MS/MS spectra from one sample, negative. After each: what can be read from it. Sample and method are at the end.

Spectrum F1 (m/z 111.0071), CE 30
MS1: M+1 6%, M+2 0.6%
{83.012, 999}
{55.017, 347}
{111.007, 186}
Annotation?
Likely formula C5H4O3 ([M-H]-, ion C5H3O3-). This scan alone may not settle the call. (p = 0.92). RT = 276 s.
Candidates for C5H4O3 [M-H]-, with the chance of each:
- 3-hydroxy-2H-pyran-2-one, O=c1occcc1O 0.12
- 2-hydroxyfuran-3-carbaldehyde, O=Cc1ccoc1O 0.05
- 5-hydroxyfuran-2-carbaldehyde, O=Cc1ccc(O)o1 0.05
- 3-hydroxyfuran-2-carbaldehyde, O=Cc1occc1O 0.04
- 5-hydroxycyclopent-3-ene-1,2-dione, O=C1C=CC(O)C1=O (in silico) 0.03
- not listed 0.71
Fragment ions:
- m/z 55.017 C3H3O-
- m/z 83.012 C4H3O2-
- m/z 111.007 precursor

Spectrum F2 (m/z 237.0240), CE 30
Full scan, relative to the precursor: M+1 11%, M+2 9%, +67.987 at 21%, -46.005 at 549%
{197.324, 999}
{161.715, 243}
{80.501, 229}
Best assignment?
Ion formula C7H9O9-; adduct and structure open. Another ion of the same compound would help confirm this. Much of the strong signal is not assigned to this ion. RT = 292 s

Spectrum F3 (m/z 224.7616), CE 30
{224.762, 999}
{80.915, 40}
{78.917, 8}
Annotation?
Reads as inorganic or metal-containing ion. This scan alone may not settle the call. (p = 0.78). RT = 279 s

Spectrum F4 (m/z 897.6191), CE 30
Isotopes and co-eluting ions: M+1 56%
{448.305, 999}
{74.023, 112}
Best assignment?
Best ion formula, uncertain: C52H85N2O10-. (p = 0.76). RT = 294 s.
Fragment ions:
- m/z 74.023 C2H4NO2-
- m/z 448.305 C26H42NO5-

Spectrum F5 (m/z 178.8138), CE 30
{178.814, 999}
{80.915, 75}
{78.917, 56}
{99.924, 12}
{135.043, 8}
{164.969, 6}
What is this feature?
Reads as inorganic or metal-containing ion. This scan alone may not settle the call. (p = 0.78). RT = 278 s

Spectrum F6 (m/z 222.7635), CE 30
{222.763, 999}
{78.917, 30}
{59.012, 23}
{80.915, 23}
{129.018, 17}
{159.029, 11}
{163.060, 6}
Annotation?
Reads as inorganic or metal-containing ion. This scan alone may not settle the call. (p = 0.78). RT = 276 s

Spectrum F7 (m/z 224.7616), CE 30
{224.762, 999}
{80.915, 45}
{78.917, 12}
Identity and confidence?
Reads as inorganic or metal-containing ion. This scan alone may not settle the call. (p = 0.78). RT = 276 s

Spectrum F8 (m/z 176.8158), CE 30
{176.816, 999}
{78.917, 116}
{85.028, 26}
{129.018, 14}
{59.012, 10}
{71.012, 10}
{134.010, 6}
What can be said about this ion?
No formula scored well. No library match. RT = 279 s

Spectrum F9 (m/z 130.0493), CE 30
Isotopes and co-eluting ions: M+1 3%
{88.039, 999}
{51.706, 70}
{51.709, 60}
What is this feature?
Likely formula C5H9NO3 ([M-H]-, ion C5H8NO3-). This scan alone may not settle the call. (p = 0.78). RT = 293 s.
Candidates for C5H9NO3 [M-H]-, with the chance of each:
- N-acetylalanine, CC(=O)NC(C)C(=O)O 0.19
- N-Acetyl-beta-alanine, CC(=O)NCCC(=O)O 0.05
- 2-[acetyl(methyl)amino]acetic acid, CC(=O)N(C)CC(=O)O 0.04
- not listed 0.72
Fragment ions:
- m/z 88.039 C3H6NO2-

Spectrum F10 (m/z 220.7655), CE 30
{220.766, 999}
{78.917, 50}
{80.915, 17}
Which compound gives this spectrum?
Reads as inorganic or metal-containing ion. (p = 0.80). RT = 276 s

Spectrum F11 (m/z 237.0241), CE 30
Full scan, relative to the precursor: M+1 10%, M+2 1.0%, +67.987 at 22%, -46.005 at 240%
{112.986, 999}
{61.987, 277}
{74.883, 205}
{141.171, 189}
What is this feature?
Reads as inorganic or metal-containing ion. (p = 0.65). RT = 282 s

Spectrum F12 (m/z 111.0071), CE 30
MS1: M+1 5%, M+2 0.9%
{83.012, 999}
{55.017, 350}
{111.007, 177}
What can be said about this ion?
Likely formula C5H4O3 ([M-H]-, ion C5H3O3-). (p = 0.87). RT = 280 s.
Candidates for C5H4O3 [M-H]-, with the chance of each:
- 3-hydroxy-2H-pyran-2-one, O=c1occcc1O 0.10
- 3-Hydroxy-4H-pyran-4-one, O=c1ccocc1O 0.07
- 4-hydroxyfuran-3-carbaldehyde, O=Cc1cocc1O 0.06
- 5-hydroxyfuran-2-carbaldehyde, O=Cc1ccc(O)o1 0.04
- 5-oxo-2H-furan-3-carbaldehyde, O=CC1=CC(=O)OC1 0.03
- not listed 0.70
Fragment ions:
- m/z 55.017 C3H3O-
- m/z 83.012 C4H3O2-
- m/z 111.007 precursor

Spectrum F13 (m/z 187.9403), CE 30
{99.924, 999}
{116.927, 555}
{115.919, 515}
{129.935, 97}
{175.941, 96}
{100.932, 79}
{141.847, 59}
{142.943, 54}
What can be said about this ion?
Reads as inorganic or metal-containing ion. (p = 0.80). RT = 293 s

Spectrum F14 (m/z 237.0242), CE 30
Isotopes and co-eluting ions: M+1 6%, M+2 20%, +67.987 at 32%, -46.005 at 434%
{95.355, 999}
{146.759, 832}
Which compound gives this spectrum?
Ion formula C7H9O9-; adduct and structure open. Another ion of the same compound would help confirm this. Much of the strong signal is not assigned to this ion. RT = 296 s

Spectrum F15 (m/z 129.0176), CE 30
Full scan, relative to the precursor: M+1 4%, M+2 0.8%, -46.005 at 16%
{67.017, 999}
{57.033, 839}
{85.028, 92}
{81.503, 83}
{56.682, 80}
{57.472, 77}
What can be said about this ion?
Ion formula C5H5O4-; adduct and structure open. (p = 1.00). RT = 287 s.
Fragment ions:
- m/z 57.033 C3H5O-
- m/z 67.017 C4H3O-
- m/z 85.028 C4H5O2-

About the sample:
Source: Homo sapiens
MS platform: Thermo Q Exactive Plus Orbitrap
Material: jejunum lumen supernatant
Method: HILIC, negative mode
Time: time point 7
Sample: factor: Time point 7
Dataset: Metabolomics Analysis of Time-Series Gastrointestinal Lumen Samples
